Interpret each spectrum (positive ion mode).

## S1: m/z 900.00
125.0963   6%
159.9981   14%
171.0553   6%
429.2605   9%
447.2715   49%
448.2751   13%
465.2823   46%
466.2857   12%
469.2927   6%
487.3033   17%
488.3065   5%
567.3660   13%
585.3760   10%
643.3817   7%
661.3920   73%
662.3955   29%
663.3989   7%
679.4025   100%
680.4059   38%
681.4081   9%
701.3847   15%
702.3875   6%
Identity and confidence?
By mass alone: 125.0963 C8H13O+. No formula scored well. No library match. Eluted at 714 s.

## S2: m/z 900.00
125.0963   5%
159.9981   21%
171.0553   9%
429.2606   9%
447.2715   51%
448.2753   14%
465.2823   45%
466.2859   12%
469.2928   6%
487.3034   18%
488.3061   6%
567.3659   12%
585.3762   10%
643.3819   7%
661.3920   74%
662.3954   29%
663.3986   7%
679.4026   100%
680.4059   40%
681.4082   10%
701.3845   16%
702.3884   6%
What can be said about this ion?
By mass alone: 125.0963 C8H13O+. No formula scored well. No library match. Eluted at 714 s.

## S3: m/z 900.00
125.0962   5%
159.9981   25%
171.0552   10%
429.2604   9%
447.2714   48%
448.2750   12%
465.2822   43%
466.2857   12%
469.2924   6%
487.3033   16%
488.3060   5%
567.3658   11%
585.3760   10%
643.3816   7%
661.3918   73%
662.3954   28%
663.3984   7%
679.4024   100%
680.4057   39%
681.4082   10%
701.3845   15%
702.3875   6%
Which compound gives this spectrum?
By mass alone: 171.0552 C10H7N2O+, 125.0962 C8H13O+. No formula scored well. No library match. Eluted at 715 s.

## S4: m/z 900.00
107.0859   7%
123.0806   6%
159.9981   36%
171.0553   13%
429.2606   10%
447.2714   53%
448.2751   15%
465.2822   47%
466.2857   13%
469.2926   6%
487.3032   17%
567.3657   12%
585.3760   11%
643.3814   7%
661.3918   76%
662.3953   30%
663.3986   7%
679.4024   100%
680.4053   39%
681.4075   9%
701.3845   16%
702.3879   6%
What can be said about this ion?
By mass alone: 123.0806 C8H11O+, 107.0859 C8H11+. No formula scored well. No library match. Eluted at 715 s.

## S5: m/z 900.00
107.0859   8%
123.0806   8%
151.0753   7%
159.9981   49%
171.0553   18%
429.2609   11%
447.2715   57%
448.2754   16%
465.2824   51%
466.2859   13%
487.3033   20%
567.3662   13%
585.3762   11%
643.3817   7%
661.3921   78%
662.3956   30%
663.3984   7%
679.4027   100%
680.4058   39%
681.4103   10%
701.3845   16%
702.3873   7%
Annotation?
By mass alone: 123.0806 C8H11O+, 107.0859 C8H11+. No formula scored well. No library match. Eluted at 716 s.

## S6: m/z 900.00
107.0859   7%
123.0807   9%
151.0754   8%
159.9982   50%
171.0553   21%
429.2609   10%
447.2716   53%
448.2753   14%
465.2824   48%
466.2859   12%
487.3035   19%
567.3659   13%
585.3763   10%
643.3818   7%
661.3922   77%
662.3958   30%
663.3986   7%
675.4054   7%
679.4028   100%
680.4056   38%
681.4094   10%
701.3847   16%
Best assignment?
By mass alone: 123.0807 C8H11O+, 107.0859 C8H11+. No formula scored well. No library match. Eluted at 716 s.

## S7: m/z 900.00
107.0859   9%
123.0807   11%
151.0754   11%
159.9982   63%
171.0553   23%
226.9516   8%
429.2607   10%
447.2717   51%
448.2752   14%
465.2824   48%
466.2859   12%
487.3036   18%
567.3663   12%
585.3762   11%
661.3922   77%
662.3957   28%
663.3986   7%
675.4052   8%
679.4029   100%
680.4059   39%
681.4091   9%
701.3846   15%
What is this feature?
By mass alone: 123.0807 C8H11O+, 107.0859 C8H11+. No formula scored well. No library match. Eluted at 716 s.

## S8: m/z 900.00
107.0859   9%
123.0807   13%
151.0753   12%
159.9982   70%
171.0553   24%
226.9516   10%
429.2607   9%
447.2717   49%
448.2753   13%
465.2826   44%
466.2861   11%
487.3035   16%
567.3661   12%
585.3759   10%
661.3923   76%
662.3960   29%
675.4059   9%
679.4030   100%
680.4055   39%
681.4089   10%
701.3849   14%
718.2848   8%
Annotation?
By mass alone: 123.0807 C8H11O+, 107.0859 C8H11+. No formula scored well. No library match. Eluted at 717 s.

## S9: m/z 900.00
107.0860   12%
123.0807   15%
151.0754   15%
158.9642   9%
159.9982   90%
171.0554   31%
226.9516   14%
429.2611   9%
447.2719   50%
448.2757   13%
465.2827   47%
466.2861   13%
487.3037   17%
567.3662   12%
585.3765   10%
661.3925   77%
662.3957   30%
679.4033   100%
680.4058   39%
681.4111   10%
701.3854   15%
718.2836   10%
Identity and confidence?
By mass alone: 151.0754 C9H11O2+, 123.0807 C8H11O+, 107.0860 C8H11+. No formula scored well. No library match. Eluted at 717 s.

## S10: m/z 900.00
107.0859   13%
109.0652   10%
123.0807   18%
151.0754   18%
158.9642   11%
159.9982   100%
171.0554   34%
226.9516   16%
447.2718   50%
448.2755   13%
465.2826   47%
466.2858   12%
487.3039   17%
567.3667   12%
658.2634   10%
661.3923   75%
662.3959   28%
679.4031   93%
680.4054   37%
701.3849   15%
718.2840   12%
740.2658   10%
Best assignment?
By mass alone: 151.0754 C9H11O2+, 123.0807 C8H11O+, 109.0652 C7H9O+, 107.0859 C8H11+. No formula scored well. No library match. Eluted at 718 s.

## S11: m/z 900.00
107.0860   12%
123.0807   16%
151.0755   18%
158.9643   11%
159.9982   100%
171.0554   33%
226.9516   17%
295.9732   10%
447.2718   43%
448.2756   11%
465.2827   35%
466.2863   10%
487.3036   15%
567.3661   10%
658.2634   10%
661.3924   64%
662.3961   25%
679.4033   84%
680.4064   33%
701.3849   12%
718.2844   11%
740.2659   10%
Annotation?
By mass alone: 151.0755 C9H11O2+, 123.0807 C8H11O+, 107.0860 C8H11+. No formula scored well. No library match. Eluted at 718 s.

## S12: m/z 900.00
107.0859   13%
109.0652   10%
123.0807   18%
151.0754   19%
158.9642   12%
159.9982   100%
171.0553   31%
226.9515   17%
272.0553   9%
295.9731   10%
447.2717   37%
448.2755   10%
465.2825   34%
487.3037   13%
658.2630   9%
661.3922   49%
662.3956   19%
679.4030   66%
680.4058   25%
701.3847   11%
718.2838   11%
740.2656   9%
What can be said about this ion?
By mass alone: 123.0807 C8H11O+, 109.0652 C7H9O+, 107.0859 C8H11+. No formula scored well. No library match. Eluted at 719 s.

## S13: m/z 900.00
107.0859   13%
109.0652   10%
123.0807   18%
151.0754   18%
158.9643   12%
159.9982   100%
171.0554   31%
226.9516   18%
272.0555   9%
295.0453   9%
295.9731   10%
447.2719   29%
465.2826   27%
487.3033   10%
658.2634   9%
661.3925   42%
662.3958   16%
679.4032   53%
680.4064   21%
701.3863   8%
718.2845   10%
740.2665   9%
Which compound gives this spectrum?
By mass alone: 151.0754 C9H11O2+, 123.0807 C8H11O+, 109.0652 C7H9O+, 107.0859 C8H11+. No formula scored well. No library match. Eluted at 719 s.

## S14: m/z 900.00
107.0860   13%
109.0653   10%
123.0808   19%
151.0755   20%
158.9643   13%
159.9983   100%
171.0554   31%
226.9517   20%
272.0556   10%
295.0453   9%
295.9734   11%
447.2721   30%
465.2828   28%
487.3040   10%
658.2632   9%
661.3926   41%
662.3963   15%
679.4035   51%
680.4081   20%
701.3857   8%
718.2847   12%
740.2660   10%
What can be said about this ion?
By mass alone: 151.0755 C9H11O2+, 123.0808 C8H11O+, 109.0653 C7H9O+, 107.0860 C8H11+. No formula scored well. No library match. Eluted at 720 s.

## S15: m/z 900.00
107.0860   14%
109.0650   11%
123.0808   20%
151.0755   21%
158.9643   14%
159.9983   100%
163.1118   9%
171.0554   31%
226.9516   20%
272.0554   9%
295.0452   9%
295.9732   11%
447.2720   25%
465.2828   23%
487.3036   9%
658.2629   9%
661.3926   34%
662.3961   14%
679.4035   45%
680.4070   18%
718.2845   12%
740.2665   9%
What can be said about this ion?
By mass alone: 163.1118 C11H15O+, 151.0755 C9H11O2+, 123.0808 C8H11O+, 109.0650 C7H9O+, 107.0860 C8H11+. No formula scored well. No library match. Eluted at 720 s.

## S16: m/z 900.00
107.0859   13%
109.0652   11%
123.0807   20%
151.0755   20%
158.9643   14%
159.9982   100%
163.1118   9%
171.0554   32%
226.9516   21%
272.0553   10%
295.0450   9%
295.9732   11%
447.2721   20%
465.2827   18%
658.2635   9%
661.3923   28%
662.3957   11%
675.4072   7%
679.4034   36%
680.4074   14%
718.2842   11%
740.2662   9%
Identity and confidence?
By mass alone: 163.1118 C11H15O+, 151.0755 C9H11O2+, 123.0807 C8H11O+, 109.0652 C7H9O+, 107.0859 C8H11+. No formula scored well. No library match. Eluted at 721 s.

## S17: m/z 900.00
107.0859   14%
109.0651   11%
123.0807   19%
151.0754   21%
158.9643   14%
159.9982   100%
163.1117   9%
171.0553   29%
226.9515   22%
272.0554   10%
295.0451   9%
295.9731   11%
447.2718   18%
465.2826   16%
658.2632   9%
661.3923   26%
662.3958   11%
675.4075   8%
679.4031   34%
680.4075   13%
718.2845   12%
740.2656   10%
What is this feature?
By mass alone: 163.1117 C11H15O+, 151.0754 C9H11O2+, 123.0807 C8H11O+, 109.0651 C7H9O+, 107.0859 C8H11+. No formula scored well. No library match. Eluted at 721 s.

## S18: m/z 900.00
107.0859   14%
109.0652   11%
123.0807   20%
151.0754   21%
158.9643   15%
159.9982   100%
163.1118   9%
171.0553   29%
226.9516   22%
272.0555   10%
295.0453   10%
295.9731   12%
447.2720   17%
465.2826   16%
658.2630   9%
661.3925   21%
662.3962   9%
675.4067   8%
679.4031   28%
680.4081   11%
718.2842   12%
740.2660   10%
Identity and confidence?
By mass alone: 163.1118 C11H15O+, 151.0754 C9H11O2+, 123.0807 C8H11O+, 109.0652 C7H9O+, 107.0859 C8H11+. No formula scored well. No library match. Eluted at 722 s.

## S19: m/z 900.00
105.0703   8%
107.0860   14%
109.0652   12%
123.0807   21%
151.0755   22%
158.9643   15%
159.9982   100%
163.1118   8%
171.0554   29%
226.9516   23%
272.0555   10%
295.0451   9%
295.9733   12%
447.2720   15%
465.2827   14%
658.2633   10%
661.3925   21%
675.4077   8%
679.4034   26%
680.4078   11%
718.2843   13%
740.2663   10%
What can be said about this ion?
By mass alone: 163.1118 C11H15O+, 151.0755 C9H11O2+, 123.0807 C8H11O+, 109.0652 C7H9O+, 107.0860 C8H11+, 105.0703 C8H9+. No formula scored well. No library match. Eluted at 722 s.

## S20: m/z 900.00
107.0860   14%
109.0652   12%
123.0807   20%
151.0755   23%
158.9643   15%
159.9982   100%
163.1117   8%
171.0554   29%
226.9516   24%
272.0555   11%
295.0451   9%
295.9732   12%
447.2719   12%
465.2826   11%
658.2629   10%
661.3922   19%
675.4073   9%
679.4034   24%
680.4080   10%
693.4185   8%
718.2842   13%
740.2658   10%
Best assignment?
By mass alone: 163.1117 C11H15O+, 151.0755 C9H11O2+, 123.0807 C8H11O+, 109.0652 C7H9O+, 107.0860 C8H11+. No formula scored well. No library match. Eluted at 723 s.

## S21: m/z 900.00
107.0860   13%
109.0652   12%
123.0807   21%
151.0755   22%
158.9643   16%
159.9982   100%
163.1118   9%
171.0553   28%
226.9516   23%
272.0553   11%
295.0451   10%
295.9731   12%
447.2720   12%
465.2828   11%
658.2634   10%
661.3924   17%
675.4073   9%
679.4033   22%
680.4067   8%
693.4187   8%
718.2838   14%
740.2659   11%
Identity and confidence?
By mass alone: 163.1118 C11H15O+, 151.0755 C9H11O2+, 123.0807 C8H11O+, 109.0652 C7H9O+, 107.0860 C8H11+. No formula scored well. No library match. Eluted at 723 s.

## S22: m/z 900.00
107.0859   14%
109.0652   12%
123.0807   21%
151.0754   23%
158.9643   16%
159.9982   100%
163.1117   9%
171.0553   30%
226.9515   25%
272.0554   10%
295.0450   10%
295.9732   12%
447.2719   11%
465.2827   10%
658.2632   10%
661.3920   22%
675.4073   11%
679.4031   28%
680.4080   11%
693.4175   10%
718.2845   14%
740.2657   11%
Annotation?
By mass alone: 163.1117 C11H15O+, 151.0754 C9H11O2+, 123.0807 C8H11O+, 109.0652 C7H9O+, 107.0859 C8H11+. No formula scored well. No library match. Eluted at 724 s.

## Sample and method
Mass spectrometer: Q Exactive HF
Preparation in this study: Mixture of known natural product standards analysed on a Q Exactive HF with DDA MS/MS or all-ion fragmentation.
Material: mixture of known natural products
Method: all ion fragmentation (AIF), Q Exactive HF
Run type: standard
Study: DDA MS/MS and AIF of a mixture of known Natural Products.
